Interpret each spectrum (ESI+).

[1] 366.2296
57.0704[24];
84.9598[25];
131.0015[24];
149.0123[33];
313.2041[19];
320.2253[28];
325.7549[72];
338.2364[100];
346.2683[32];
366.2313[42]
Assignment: Neutral losses: CH2O2 to 320.2253. By mass alone: 57.0704 C4H9+. No confident formula. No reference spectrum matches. It comes off at 467 s.

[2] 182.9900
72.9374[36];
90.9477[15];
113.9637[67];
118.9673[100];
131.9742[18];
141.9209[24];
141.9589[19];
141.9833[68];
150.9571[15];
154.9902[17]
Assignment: Likely inorganic or metal-containing ion. It comes off at 472 s.

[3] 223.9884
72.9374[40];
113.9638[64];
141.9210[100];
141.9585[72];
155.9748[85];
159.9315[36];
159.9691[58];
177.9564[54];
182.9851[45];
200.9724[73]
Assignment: Likely inorganic or metal-containing ion. It comes off at 456 s.

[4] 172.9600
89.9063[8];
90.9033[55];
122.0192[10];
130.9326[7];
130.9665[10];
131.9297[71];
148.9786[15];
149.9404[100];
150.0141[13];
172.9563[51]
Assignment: Likely inorganic or metal-containing ion. It comes off at 463 s.

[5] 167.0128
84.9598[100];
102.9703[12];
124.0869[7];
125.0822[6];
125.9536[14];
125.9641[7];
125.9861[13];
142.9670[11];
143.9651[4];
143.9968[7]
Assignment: Likely inorganic or metal-containing ion. It comes off at 465 s.

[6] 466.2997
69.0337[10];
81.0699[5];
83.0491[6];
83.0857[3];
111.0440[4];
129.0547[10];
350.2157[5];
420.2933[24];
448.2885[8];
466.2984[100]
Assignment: Neutral losses: H2O to 448.2885, CH2O2 to 420.2933. Ranked ion formulas (unconfirmed): C26H44NO4S+ 0.65. If C26H44NO4S+: main product ions: 448.2885 C26H42NO3S+, 420.2933 C25H42NO2S+, 350.2157 C20H32NO2S+, 129.0547 C6H9O3+, 111.0440 C6H7O2+, 83.0857 C6H11+, 83.0491 C5H7O+, 81.0699 C6H9+, 69.0337 C4H5O+. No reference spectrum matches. It comes off at 460 s.

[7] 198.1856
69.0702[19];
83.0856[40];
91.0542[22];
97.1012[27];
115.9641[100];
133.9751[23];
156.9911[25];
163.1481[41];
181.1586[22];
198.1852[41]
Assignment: Ion formula C12H24NO+; adduct and structure open. It comes off at 468 s.
Peak assignments: 198.1852: C12H24NO+ (precursor) | 181.1586: C12H21O+ (loss of NH3) | 163.1481: C12H19+ (loss of H2O + NH3) | 97.1012: C7H13+ | 91.0542: C7H7+ | 83.0856: C6H11+ | 69.0702: C5H9+

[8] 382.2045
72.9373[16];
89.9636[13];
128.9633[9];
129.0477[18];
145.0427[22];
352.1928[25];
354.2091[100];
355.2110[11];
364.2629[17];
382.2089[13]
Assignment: Neutral losses: CO to 354.2091. Ranked ion formulas (unconfirmed): C20H32NO4S+ 0.13. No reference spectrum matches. It comes off at 468 s.

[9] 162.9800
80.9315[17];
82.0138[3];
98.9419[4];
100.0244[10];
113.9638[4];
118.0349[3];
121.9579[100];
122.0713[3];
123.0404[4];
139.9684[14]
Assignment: Likely inorganic or metal-containing ion. This scan alone may not settle the call. It comes off at 456 s.

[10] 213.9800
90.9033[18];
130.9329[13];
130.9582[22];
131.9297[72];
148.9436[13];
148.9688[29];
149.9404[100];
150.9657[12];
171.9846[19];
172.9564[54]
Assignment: Likely inorganic or metal-containing ion. It comes off at 459 s.

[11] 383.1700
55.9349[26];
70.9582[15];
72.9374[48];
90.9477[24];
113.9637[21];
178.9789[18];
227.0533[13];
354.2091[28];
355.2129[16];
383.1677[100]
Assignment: Reads as iron adduct ion (FeC13H33N3O6+). This scan alone may not settle the call. It comes off at 466 s.

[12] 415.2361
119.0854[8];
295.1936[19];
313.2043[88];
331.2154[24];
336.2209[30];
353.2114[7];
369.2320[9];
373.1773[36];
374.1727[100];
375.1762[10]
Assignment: By mass alone: 119.0854 C9H11+. No confident formula. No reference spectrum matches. It comes off at 465 s.

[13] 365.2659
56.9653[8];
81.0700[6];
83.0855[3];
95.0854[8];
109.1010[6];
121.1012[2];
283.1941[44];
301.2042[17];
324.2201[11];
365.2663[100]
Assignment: Best ion formula, uncertain: C20H38NaO4+. This ion alone may not settle the call. It comes off at 460 s.

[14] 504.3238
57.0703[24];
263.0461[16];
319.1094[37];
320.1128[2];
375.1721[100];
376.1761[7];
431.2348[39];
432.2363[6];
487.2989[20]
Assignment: Tentatively CC(C)(C)c1cc2c(c(C(C)(C)C)c1)OP(=O)(O)Oc1c(cc(C(C)(C)C)cc1C(C)(C)C)C2 (C29H43O4P, [M+NH4]+). It comes off at 469 s.
Structure candidates for C29H43O4P [M+NH4]+, most likely first: 0.62 CC(C)(C)c1cc2c(c(C(C)(C)C)c1)OP(=O)(O)Oc1c(cc(C(C)(C)C)cc1C(C)(C)C)C2 | 0.38 other
Peak assignments: 487.2989: C29H44O4P+ (loss of NH3) | 431.2348: C25H36O4P+ (loss of C4H11N) | 375.1721: C21H28O4P+ | 319.1094: C17H20O4P+ | 263.0461: C13H12O4P+ | 57.0703: C4H9+

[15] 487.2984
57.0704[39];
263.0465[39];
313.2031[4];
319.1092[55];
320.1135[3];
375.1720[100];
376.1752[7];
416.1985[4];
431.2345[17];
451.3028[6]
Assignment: Tentatively CC(C)(C)c1cc2c(c(C(C)(C)C)c1)OP(=O)(O)Oc1c(cc(C(C)(C)C)cc1C(C)(C)C)C2 (C29H43O4P, [M+H]+). Class: Organic phosphoric acids and derivatives. It comes off at 464 s.
Structure candidates for C29H43O4P [M+H]+, most likely first: 0.53 CC(C)(C)c1cc2c(c(C(C)(C)C)c1)OP(=O)(O)Oc1c(cc(C(C)(C)C)cc1C(C)(C)C)C2 | 0.04 CC(C)(C)c1ccc2c(C(C)(C)C)c1Cc1c(C(C)(C)C)ccc(c1C(C)(C)C)OP(=O)(O)O2 | 0.04 COP1(=O)Oc2c(cc(C(C)(C)C)cc2C(C)(C)C)-c2cc(C(C)(C)C)cc(C(C)(C)C)c2O1 | 0.04 CC(C)(C)c1cc2c(c(C(C)(C)C)c1)Cc1c(cc(C(C)(C)C)cc1C(C)(C)C)OP(=O)(O)O2 | 0.35 other
Peak assignments: 431.2345: C25H36O4P+ (loss of C4H8) | 375.1720: C21H28O4P+ | 319.1092: C17H20O4P+ | 263.0465: C13H12O4P+ | 57.0704: C4H9+

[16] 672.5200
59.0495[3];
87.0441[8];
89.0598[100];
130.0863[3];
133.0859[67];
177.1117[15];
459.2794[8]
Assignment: By mass alone: 133.0859 C6H13O3+, 89.0598 C4H9O2+, 87.0441 C4H7O2+. Often a marker: 133.0859 (polyethylene glycol unit), 89.0598 (polyethylene glycol unit); isomers are possible. No confident formula. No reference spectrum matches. It comes off at 463 s.

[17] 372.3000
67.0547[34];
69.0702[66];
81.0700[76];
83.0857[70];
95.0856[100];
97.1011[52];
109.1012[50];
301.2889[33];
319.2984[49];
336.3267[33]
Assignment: By mass alone: 109.1012 C8H13+, 97.1011 C7H13+, 95.0856 C7H11+, 83.0857 C6H11+, 81.0700 C6H9+, 69.0702 C5H9+, 67.0547 C5H7+. Ranked ion formulas (unconfirmed): C23H38N3O+ 0.09. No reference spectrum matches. It comes off at 462 s.

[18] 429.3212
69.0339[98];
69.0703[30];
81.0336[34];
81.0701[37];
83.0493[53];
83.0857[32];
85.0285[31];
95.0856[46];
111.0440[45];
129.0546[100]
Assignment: [M+H]+ of C24H44O6; a weak lead is Sorbitan monooleate, CCCCCCCCC=CCCCCCCCC(=O)OCC(O)C1OCC(O)C1O or something close to it. Class: Fatty Acyls. It comes off at 463 s.
Structure candidates for C24H44O6 [M+H]+, most likely first: 0.50 Sorbitan monooleate, CCCCCCCCC=CCCCCCCCC(=O)OCC(O)C1OCC(O)C1O | 0.05 CCCCCCCCC=CCCCCCCCC(=O)OC(CO)C1OCC(O)C1O | 0.45 other
Peak assignments: 129.0546: C6H9O3+ | 111.0440: C6H7O2+ | 95.0856: C7H11+ | 85.0285: C4H5O2+ | 83.0857: C6H11+ | 83.0493: C5H7O+ | 81.0701: C6H9+ | 81.0336: C5H5O+ | 69.0703: C5H9+ | 69.0339: C4H5O+

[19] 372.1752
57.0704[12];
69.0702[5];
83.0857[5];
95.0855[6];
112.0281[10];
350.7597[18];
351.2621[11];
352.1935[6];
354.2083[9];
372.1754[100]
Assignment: By mass alone: 95.0855 C7H11+, 83.0857 C6H11+, 69.0702 C5H9+, 57.0704 C4H9+. No confident formula. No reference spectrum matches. It comes off at 467 s.

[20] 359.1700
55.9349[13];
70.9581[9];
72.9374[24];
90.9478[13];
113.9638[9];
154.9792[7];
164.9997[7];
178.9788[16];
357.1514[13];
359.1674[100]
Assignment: Reads as iron adduct ion (FeC17H34NOCl+). It comes off at 472 s.

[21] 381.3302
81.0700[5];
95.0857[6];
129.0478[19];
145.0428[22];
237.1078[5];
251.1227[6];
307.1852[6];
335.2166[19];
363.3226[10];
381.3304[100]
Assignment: By mass alone: 95.0857 C7H11+, 81.0700 C6H9+. No confident formula. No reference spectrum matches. It comes off at 463 s.

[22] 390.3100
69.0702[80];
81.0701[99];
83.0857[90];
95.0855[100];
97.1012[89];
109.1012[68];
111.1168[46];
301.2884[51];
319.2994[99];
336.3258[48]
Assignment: By mass alone: 111.1168 C8H15+, 109.1012 C8H13+, 97.1012 C7H13+, 95.0855 C7H11+, 83.0857 C6H11+, 81.0701 C6H9+, 69.0702 C5H9+. No confident formula. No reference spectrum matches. It comes off at 461 s.

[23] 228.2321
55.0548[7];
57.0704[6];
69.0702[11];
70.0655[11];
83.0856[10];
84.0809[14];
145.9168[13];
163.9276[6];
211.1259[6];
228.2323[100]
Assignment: Ion C14H30NO+, likely [M+H]+ of C14H29NO; structure open. It comes off at 471 s.
Peak assignments: 228.2323: C14H30NO+ (precursor) | 84.0809: C5H10N+ | 83.0856: C6H11+ | 70.0655: C4H8N+ | 69.0702: C5H9+ | 57.0704: C4H9+ | 55.0548: C4H7+

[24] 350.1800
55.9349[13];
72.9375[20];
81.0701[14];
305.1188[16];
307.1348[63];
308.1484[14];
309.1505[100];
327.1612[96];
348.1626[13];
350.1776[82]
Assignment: By mass alone: 81.0701 C6H9+. No confident formula. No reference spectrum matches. It comes off at 464 s.

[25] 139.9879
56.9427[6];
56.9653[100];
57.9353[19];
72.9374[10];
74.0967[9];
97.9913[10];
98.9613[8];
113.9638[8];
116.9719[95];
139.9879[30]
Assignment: Likely inorganic or metal-containing ion. It comes off at 464 s.

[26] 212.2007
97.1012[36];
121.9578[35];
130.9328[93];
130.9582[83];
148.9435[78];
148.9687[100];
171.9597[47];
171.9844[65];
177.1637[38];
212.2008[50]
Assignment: Ion formula C13H26NO+; adduct and structure open. This scan alone may not settle the call. Some main peaks are unassigned, so the spectrum may be mixed. It comes off at 468 s.

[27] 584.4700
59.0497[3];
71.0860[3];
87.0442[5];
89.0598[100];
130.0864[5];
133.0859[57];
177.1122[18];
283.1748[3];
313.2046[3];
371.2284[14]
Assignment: [M+NH4]+ of C30H62O9; a weak lead is CCCCCCCCCCCCCCOCCOCCOCCOCCOCCOCCOCCOCCO or something close to it. Class: Organooxygen compounds. It comes off at 466 s.
Structure candidates for C30H62O9 [M+NH4]+, most likely first: 0.60 CCCCCCCCCCCCCCOCCOCCOCCOCCOCCOCCOCCOCCO | 0.40 other
Peak assignments: 371.2284: C16H35O9+ | 177.1122: C8H17O4+ | 133.0859: C6H13O3+ | 89.0598: C4H9O2+ | 87.0442: C4H7O2+

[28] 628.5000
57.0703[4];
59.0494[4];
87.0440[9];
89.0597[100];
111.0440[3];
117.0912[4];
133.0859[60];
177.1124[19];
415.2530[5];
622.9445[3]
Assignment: [M+NH4]+ of C32H66O10; a weak lead is CCCCCCCCCCCCCCOCCOCCOCCOCCOCCOCCOCCOCCOCCO or something close to it. It comes off at 466 s.
Structure candidates for C32H66O10 [M+NH4]+, most likely first: 0.65 CCCCCCCCCCCCCCOCCOCCOCCOCCOCCOCCOCCOCCOCCO | 0.35 other
Peak assignments: 415.2530: C18H39O10+ | 177.1124: C8H17O4+ | 133.0859: C6H13O3+ | 117.0912: C6H13O2+ | 89.0597: C4H9O2+ | 87.0440: C4H7O2+ | 59.0494: C3H7O+

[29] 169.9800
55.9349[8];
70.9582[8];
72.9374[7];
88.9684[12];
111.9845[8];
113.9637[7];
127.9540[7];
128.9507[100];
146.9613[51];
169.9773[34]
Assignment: Likely inorganic or metal-containing ion. It comes off at 471 s.

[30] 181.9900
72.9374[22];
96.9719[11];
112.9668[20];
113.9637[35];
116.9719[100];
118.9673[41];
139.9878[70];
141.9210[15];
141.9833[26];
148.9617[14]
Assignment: Likely inorganic or metal-containing ion. It comes off at 457 s.

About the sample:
Organism or sample type: Mus musculus
MS platform: Q Exactive
Study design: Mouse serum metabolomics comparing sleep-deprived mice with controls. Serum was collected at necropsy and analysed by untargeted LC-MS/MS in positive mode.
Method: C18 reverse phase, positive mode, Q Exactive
Material: serum
Strain: C57BL/6N
Extract: methanol-water (4:1)
Title: ONR Primary - plasma
